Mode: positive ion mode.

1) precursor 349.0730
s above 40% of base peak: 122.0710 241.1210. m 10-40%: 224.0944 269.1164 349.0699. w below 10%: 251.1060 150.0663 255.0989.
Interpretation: Losses from the precursor: SO3 to 269.1164. By mass alone: 122.0710 C6H8N3+. Formula: undetermined. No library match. Elutes at 2.0 min.

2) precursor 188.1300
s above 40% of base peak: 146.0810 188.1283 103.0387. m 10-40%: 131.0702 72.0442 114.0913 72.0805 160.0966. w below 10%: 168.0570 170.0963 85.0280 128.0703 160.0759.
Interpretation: By mass alone: 131.0702 C6H11O3+, 114.0913 C6H12NO+. Formula: undetermined. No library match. Elutes at 3.0 min.

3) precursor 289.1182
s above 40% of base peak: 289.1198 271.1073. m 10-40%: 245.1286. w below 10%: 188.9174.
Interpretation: Losses from the precursor: H2O to 271.1073, CO2 to 245.1286. Candidate ion formulas, none certain: C15H17N2O4+, score 0.91. The first would be C15H16N2O4 as [M+H]+. Under C15H17N2O4+: fragments: 271.1073 C15H15N2O3+, 245.1286 C14H17N2O2+. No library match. Elutes at 4.0 min.

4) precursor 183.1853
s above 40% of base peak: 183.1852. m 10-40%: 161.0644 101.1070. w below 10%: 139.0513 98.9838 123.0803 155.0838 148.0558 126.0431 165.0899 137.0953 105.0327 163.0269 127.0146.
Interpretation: Tentative composition C11H23N2+. This scan alone may not settle the call. Elutes at 4.4 min.

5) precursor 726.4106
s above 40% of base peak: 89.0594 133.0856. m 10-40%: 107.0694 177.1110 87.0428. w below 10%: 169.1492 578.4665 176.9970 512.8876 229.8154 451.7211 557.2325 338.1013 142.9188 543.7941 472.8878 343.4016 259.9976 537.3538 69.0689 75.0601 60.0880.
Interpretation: By mass alone: 133.0856 C6H13O3+, 89.0594 C4H9O2+. Formula: undetermined. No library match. Elutes at 6.3 min.

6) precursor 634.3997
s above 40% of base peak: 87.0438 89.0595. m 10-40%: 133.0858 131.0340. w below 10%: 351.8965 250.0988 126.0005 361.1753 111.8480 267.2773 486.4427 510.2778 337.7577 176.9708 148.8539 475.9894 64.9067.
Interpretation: By mass alone: 133.0858 C6H13O3+, 131.0340 C5H7O4+, 89.0595 C4H9O2+, 87.0438 C4H7O2+. Candidate ion formulas, none certain: C32H62NO7P2+, score 0.16. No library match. Elutes at 8.4 min.

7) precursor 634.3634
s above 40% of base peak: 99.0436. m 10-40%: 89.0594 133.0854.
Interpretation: By mass alone: 133.0854 C6H13O3+, 99.0436 C5H7O2+, 89.0594 C4H9O2+. Formula: undetermined. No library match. Elutes at 9.2 min.

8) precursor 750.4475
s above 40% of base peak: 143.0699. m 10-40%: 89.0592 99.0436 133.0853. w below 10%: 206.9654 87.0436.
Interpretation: By mass alone: 143.0699 C7H11O3+, 133.0853 C6H13O3+, 99.0436 C5H7O2+, 89.0592 C4H9O2+. Formula: undetermined. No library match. Elutes at 9.3 min.

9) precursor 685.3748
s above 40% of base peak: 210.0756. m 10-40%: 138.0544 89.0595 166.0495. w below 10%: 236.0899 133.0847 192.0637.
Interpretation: By mass alone: 138.0544 C7H8NO2+, 89.0595 C4H9O2+. Formula: undetermined. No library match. Elutes at 9.4 min.

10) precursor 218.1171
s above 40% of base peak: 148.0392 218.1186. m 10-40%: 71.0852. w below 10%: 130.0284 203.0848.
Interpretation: Candidate ion formulas, none certain: C13H16NO2+, score 0.93. The first would be C13H15NO2 as [M+H]+. Under C13H16NO2+: fragment formulas: 148.0392 C8H6NO2+, 71.0852 C5H11+. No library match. Elutes at 9.4 min.

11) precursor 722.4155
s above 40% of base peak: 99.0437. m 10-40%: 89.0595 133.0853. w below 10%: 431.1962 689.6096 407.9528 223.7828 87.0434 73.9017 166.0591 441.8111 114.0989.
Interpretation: By mass alone: 133.0853 C6H13O3+, 99.0437 C5H7O2+, 89.0595 C4H9O2+. Formula: undetermined. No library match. Elutes at 9.8 min.

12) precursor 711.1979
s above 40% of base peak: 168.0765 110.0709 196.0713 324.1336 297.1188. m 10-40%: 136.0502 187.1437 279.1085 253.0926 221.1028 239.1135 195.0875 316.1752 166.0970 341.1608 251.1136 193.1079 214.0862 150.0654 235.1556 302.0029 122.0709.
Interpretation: By mass alone: 168.0765 C7H10N3O2+, 166.0970 C8H12N3O+, 150.0654 C7H8N3O+, 122.0709 C6H8N3+, 110.0709 C5H8N3+. Formula: undetermined. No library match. Elutes at 10.4 min.

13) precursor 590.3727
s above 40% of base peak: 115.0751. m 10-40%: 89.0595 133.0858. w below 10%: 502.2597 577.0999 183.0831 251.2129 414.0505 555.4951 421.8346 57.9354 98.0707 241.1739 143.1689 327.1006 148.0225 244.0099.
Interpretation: By mass alone: 133.0858 C6H13O3+, 115.0751 C6H11O2+, 89.0595 C4H9O2+. Formula: undetermined. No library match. Elutes at 10.4 min.

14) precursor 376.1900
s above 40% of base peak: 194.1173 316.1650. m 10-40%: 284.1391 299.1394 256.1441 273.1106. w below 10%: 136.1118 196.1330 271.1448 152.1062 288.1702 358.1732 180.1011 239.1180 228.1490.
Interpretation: By mass alone: 152.1062 C9H14NO+, 136.1118 C9H14N+. Formula: undetermined. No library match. Elutes at 10.5 min.

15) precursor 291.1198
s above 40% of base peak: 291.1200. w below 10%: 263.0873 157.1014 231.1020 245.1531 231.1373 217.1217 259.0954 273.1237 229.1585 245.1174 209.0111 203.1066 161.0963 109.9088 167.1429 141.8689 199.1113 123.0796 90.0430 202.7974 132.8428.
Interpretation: Tentative composition C14H20NaO5+. Elutes at 10.5 min.

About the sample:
Source given for the study: environmental samples
Instrument: Q Exactive
Preparation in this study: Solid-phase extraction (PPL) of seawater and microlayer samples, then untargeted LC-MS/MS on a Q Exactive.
Material: sea surface microlayer
Setting: seaspray mesocosm
Extract: solid-phase extraction (PPL)
Data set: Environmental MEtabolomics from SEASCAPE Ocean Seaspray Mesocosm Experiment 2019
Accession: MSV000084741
